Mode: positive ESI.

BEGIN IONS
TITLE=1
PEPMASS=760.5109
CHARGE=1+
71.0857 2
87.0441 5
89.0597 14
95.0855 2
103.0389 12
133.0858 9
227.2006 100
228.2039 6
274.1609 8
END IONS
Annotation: By mass alone: 103.0389 C4H7O3+, 89.0597 C4H9O2+, 87.0441 C4H7O2+. RT 6.6 min.

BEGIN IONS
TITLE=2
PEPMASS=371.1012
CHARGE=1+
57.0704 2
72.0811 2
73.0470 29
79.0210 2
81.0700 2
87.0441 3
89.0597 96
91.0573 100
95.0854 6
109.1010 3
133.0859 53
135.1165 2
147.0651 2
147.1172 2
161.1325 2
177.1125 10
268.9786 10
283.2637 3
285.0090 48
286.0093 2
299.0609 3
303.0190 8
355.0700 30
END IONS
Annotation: By mass alone: 95.0854 C7H11+, 89.0597 C4H9O2+. Possible markers: 89.0597 (polyethylene glycol unit). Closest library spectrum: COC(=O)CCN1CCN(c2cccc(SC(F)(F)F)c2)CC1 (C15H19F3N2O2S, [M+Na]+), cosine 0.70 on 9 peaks; too weak to name it. RT 8.1 min.

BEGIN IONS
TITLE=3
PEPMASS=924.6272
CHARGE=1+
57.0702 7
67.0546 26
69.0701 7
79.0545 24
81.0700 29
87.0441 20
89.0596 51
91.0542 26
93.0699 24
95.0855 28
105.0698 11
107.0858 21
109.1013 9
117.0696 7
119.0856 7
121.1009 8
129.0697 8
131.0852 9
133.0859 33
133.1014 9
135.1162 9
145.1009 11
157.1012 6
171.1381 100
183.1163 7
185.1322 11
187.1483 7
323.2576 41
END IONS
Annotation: By mass alone: 171.1381 C10H19O2+, 157.1012 C12H13+, 145.1009 C11H13+, 135.1162 C10H15+, 131.0852 C10H11+, 129.0697 C10H9+, 121.1009 C9H13+, 119.0856 C9H11+, 117.0696 C9H9+, 109.1013 C8H13+, 107.0858 C8H11+, 105.0698 C8H9+, 95.0855 C7H11+, 93.0699 C7H9+, 91.0542 C7H7+, 89.0596 C4H9O2+, 87.0441 C4H7O2+, 81.0700 C6H9+, 79.0545 C6H7+, 69.0701 C5H9+, 67.0546 C5H7+, 57.0702 C4H9+. Possible markers: 91.0542 (benzyl or tropylium), 89.0596 (polyethylene glycol unit). RT 8.5 min.

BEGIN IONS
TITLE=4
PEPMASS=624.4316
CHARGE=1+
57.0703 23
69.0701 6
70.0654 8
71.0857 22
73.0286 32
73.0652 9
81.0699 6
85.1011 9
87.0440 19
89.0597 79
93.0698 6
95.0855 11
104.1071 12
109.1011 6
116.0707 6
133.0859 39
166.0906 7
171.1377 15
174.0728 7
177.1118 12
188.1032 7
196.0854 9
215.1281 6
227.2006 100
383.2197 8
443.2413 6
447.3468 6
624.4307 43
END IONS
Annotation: By mass alone: 116.0707 C5H10NO2+, 109.1011 C8H13+, 104.1071 C5H14NO+, 95.0855 C7H11+, 93.0698 C7H9+, 89.0597 C4H9O2+, 87.0440 C4H7O2+, 85.1011 C6H13+, 81.0699 C6H9+, 73.0652 C4H9O+, 73.0286 C3H5O2+, 71.0857 C5H11+, 70.0654 C4H8N+, 69.0701 C5H9+, 57.0703 C4H9+. Possible markers: 89.0597 (polyethylene glycol unit). RT 6.3 min.

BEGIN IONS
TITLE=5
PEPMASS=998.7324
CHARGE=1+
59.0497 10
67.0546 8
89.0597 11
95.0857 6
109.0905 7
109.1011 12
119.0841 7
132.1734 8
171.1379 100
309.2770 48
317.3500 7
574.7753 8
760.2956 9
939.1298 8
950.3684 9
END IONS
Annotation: By mass alone: 171.1379 C10H19O2+, 109.1011 C8H13+, 95.0857 C7H11+, 89.0597 C4H9O2+, 67.0546 C5H7+, 59.0497 C3H7O+. RT 9.3 min.

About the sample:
Organism: Homo sapiens
MS platform: Q Exactive
Study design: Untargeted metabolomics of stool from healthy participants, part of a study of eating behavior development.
Clinical group: healthy
Method: C18 RP-UHPLC, Q Exactive, positive mode
Material: stool
Extract: ethanol-water (9:1)
Dataset: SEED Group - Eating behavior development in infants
